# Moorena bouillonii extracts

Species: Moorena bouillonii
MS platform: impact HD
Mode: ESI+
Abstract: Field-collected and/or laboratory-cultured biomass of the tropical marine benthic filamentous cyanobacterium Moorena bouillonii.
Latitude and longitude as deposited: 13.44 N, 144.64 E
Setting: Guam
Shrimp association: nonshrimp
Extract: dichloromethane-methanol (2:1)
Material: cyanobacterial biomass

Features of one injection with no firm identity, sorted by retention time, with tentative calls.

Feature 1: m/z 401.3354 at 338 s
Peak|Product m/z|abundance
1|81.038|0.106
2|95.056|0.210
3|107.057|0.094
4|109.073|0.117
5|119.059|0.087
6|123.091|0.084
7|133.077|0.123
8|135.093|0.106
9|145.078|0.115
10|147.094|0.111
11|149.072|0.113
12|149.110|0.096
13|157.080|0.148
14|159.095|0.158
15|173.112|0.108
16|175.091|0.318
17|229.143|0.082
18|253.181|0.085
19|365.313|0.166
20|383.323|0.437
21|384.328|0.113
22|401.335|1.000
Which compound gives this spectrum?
Neutral losses: H2O to 383.323, 2 H2O to 365.313. Low-mass fragments fit 133.077 C8H9N2+, 123.091 C7H11N2+. No confident formula. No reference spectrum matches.

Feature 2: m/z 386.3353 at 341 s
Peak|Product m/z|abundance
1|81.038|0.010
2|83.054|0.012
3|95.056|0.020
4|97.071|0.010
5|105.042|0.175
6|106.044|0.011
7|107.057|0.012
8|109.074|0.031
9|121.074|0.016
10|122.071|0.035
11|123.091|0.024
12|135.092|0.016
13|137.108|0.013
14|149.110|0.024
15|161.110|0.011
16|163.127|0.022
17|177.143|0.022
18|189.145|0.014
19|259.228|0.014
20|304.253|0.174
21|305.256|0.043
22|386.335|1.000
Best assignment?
Low-mass fragments fit 135.092 C8H11N2+, 123.091 C7H11N2+, 122.071 C6H8N3+. No confident formula. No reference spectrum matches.

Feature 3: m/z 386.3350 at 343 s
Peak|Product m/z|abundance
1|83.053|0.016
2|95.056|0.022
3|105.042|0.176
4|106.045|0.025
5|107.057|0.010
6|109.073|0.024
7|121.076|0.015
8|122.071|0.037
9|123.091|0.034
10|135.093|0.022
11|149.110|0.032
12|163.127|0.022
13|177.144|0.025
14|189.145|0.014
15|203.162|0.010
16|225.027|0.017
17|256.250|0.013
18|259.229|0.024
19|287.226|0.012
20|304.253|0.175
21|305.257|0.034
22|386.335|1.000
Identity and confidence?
Low-mass fragments fit 122.071 C6H8N3+, 121.076 C7H9N2+. No confident formula. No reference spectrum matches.

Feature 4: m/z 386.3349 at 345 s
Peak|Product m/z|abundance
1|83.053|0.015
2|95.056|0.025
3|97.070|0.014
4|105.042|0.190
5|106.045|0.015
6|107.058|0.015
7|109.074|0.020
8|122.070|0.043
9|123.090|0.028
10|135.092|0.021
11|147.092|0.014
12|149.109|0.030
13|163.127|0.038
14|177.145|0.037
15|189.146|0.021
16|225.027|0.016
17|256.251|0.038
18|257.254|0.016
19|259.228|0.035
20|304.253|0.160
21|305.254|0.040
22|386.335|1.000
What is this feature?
Low-mass fragments fit 147.092 C9H11N2+, 135.092 C8H11N2+. No confident formula. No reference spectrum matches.

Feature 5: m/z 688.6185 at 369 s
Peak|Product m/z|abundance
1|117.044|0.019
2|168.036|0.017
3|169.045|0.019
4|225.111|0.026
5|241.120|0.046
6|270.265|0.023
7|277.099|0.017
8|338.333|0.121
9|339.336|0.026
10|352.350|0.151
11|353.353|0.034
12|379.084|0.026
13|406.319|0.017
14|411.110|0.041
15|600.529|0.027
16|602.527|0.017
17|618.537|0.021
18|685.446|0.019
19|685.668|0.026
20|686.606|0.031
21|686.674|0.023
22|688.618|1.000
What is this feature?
Reads as inorganic or metal-containing ion. A better scan would help confirm this. Confidence 0.76.

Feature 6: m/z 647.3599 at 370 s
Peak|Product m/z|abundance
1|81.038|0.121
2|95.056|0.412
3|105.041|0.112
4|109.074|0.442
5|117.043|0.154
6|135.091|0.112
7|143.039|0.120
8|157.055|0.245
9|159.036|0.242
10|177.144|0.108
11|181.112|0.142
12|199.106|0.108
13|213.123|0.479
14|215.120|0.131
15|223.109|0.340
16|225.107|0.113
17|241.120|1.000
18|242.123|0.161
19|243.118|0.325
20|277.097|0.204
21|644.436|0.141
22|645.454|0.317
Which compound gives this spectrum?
No confident formula. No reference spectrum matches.

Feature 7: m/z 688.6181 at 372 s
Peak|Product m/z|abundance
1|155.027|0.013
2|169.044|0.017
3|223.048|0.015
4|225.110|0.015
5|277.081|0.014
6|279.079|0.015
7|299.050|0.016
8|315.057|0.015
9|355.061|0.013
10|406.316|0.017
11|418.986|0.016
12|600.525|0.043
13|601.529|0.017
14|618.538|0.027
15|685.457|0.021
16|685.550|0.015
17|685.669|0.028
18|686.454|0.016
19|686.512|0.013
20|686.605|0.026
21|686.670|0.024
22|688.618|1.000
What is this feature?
Reads as inorganic or metal-containing ion. A better scan would help confirm this. Confidence 0.71.

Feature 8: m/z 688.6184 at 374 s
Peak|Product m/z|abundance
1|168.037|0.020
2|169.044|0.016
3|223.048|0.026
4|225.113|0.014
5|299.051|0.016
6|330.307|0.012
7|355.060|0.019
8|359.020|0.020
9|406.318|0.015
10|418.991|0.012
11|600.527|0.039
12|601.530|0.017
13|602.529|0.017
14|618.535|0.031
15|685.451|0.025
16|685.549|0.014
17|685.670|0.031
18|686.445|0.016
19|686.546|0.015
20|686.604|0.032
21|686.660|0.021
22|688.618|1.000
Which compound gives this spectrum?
Reads as inorganic or metal-containing ion. A better scan would help confirm this. Confidence 0.77.

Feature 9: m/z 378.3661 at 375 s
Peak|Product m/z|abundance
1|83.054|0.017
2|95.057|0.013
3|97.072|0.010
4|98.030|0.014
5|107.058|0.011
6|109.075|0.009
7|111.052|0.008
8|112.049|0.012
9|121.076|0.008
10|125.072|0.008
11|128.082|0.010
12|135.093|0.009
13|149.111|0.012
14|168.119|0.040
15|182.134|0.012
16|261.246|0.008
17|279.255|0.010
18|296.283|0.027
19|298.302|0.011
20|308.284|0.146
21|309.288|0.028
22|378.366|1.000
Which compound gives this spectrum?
Low-mass fragments fit 128.082 C5H10N3O+, 121.076 C7H9N2+. No confident formula. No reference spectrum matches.

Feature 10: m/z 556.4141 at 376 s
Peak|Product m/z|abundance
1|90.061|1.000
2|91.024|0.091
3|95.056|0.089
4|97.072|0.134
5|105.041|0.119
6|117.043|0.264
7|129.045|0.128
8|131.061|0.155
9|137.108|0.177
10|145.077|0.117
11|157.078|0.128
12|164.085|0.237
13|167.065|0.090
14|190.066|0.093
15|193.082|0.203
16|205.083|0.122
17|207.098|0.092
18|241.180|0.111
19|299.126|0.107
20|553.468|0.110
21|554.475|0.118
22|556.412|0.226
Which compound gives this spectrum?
Low-mass fragments fit 131.061 C8H7N2+, 129.045 C8H5N2+. No confident formula. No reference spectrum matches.

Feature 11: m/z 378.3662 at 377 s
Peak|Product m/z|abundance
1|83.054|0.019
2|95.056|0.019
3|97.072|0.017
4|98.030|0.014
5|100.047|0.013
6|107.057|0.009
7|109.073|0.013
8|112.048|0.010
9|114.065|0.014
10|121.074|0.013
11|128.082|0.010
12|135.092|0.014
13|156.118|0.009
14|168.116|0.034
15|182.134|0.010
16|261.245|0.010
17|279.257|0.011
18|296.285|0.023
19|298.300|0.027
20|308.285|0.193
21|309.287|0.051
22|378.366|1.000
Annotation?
Low-mass fragments fit 135.092 C8H11N2+, 128.082 C5H10N3O+. No confident formula. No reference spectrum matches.

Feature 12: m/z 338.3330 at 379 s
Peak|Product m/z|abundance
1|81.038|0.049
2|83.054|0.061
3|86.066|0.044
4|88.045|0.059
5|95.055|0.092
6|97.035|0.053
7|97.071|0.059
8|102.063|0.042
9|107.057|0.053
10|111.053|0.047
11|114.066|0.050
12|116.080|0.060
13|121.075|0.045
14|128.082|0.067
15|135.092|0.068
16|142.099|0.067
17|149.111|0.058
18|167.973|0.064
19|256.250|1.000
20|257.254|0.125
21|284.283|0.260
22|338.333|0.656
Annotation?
Low-mass fragments fit 135.092 C8H11N2+, 128.082 C5H10N3O+, 114.066 C4H8N3O+. No confident formula. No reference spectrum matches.

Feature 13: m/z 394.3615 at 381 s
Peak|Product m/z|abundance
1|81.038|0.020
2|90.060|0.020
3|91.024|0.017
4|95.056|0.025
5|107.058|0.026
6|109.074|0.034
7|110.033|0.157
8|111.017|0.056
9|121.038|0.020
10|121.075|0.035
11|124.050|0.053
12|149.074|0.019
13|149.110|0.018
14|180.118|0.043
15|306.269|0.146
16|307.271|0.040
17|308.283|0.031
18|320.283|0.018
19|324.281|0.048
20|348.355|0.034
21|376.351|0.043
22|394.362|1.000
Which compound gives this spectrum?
Neutral losses: H2O to 376.351, CH2O2 to 348.355. Low-mass fragments fit 124.050 C5H6N3O+. No confident formula. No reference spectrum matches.

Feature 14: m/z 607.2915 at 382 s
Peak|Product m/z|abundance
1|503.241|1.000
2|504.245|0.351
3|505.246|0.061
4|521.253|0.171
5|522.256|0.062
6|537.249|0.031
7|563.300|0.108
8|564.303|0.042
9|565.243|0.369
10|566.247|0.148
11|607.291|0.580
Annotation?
Neutral losses: C3H6 to 565.243, CO2 to 563.300. No confident formula. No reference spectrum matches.

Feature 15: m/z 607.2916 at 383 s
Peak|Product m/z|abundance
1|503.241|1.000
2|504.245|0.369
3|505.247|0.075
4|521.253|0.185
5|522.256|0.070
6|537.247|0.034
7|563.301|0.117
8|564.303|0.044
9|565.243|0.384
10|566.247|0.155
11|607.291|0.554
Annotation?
Neutral losses: C3H6 to 565.243, CO2 to 563.301. No confident formula. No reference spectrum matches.

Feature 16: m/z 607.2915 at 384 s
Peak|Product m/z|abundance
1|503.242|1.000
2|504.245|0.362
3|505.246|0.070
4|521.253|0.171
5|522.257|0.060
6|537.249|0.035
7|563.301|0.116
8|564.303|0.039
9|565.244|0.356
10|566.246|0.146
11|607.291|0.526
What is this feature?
Neutral losses: C3H6 to 565.244, CO2 to 563.301. No confident formula. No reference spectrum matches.

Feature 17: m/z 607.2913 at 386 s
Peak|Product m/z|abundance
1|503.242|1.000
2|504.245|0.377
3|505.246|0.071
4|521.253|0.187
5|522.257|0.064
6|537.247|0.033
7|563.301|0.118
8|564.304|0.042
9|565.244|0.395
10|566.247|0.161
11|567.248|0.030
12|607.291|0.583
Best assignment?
Neutral losses: C3H6 to 565.244, CO2 to 563.301. No confident formula. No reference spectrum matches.

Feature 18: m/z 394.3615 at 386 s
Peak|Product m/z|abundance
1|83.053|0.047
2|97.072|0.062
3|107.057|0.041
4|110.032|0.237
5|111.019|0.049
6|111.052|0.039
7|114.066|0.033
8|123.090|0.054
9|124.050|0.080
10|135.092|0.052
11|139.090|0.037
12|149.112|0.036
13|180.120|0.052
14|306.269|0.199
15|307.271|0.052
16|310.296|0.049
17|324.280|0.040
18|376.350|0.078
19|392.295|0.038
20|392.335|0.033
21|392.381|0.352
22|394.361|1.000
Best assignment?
Neutral losses: H2O to 376.350. Low-mass fragments fit 114.066 C4H8N3O+, 111.019 C4H3N2O2+. No confident formula. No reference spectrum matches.

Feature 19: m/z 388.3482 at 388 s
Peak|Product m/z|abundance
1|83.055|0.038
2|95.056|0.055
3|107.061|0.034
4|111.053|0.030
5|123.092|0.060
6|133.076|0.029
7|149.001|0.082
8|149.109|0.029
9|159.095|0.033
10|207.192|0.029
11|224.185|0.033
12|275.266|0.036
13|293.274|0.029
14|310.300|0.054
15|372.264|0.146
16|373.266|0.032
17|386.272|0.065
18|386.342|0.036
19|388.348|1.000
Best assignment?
Neutral losses: C6H6 to 310.300. Low-mass fragments fit 133.076 C8H9N2+, 123.092 C7H11N2+, 107.061 C6H7N2+. No confident formula. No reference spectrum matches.

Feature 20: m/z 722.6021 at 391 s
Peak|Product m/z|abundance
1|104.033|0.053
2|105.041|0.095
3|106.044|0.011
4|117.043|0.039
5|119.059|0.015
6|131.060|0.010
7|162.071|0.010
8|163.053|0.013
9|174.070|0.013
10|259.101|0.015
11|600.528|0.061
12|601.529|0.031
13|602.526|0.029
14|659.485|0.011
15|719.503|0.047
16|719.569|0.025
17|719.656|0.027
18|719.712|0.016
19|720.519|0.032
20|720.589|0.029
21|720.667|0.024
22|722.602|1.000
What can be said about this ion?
Low-mass fragments fit 131.060 C8H7N2+. No confident formula. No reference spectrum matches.

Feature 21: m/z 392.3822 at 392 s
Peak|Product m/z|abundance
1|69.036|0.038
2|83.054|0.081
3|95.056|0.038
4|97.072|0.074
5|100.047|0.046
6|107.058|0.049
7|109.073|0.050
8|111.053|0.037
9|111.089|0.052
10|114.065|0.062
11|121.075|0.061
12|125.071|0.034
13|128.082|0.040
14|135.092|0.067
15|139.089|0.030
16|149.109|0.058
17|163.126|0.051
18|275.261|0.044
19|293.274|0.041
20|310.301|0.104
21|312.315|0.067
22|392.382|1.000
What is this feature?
Low-mass fragments fit 128.082 C5H10N3O+, 125.071 C6H9N2O+. No confident formula. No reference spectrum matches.

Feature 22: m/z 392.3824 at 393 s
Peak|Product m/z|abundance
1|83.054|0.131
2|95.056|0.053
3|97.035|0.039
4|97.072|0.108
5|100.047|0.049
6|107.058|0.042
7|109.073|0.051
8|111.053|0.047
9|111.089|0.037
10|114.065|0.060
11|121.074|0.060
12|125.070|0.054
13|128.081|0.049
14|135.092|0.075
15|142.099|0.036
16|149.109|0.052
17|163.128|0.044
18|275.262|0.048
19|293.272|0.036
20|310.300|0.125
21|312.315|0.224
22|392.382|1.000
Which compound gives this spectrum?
Low-mass fragments fit 135.092 C8H11N2+, 128.081 C5H10N3O+. No confident formula. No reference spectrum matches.
